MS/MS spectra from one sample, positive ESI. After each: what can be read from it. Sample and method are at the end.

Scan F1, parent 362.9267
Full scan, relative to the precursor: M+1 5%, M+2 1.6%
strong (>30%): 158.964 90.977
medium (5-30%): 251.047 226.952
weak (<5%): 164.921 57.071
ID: Probably not a sample metabolite as such: salt cluster ion, C5H5O10Na6+. Confidence 0.94. RT = 6.0 min Collision energy 27.5.

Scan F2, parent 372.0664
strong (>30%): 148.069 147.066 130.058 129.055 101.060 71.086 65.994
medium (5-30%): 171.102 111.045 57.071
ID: Low-mass fragments fit 147.066 C6H11O4+, 129.055 C6H9O3+, 101.060 C5H9O2+. The spectrum may be mixed. RT = 6.0 min Collision energy 27.5.

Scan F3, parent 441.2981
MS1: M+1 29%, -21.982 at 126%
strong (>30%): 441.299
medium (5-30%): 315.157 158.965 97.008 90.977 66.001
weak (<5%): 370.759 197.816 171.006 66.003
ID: Best ion formula, uncertain: C26H42NaO4+. RT = 6.0 min Collision energy 27.5.

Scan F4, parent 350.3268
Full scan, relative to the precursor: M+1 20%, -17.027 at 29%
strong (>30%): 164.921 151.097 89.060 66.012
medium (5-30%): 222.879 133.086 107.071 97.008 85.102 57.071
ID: Assigned ions: 151.097 C6H15O4+, 57.071 C4H9+. Ion C19H44NO4+, likely [M+NH4]+ of C19H40O4; structure open. Confidence 0.89. RT = 6.0 min Collision energy 27.5.
Ranked candidates for C19H40O4 [M+NH4]+: 2-[2-(2-tridecoxyethoxy)ethoxy]ethanol, CCCCCCCCCCCCCOCCOCCOCCO: 0.49; 2-[2-(2-tridecan-2-yloxyethoxy)ethoxy]ethanol, CCCCCCCCCCCC(C)OCCOCCOCCO: 0.05; something else: 0.46

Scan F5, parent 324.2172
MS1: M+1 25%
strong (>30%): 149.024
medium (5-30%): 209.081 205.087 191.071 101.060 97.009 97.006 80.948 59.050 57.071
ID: Ion C18H30NO4+, likely [M+NH4]+ of C18H26O4; structure open. Class: Benzene and substituted derivatives. A better scan would help confirm this. Confidence 0.88. RT = 6.0 min Collision energy 27.5.

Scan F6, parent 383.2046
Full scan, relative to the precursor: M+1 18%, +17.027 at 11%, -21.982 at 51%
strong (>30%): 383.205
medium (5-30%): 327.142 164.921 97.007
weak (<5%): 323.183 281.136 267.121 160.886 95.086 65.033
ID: Mass differences fit C4H8 to 327.142, C2H4O2 to 323.183. The ion is C18H32NaO7+. A better scan would help confirm this. RT = 5.9 min Collision energy 27.5.

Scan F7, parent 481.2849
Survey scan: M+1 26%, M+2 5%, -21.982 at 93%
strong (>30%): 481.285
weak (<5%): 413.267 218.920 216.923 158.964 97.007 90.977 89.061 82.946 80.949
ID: Best ion formula, uncertain: C28H43NaO3P+. This ion alone may not settle the call. RT = 6.0 min Collision energy 27.5.

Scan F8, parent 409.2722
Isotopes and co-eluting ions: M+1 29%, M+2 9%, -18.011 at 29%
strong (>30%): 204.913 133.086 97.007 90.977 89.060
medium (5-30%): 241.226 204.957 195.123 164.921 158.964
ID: The ion is C22H42KO4+. This ion alone may not settle the call. Much of the strong signal is not assigned to this ion. RT = 6.0 min Collision energy 27.5.

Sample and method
Sample origin: Homo sapiens
Mass spectrometer: Thermo Q Exactive Orbitrap
Preparation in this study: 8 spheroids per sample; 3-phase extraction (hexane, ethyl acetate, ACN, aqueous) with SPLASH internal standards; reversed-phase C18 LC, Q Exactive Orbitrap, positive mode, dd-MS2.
Treatment: adipogenic differentiation cocktail
Extract: ACN phase
Method: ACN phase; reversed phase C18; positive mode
Time: day 19
Material: Adipocyte spheroids
Strain: TERT-hWA
Data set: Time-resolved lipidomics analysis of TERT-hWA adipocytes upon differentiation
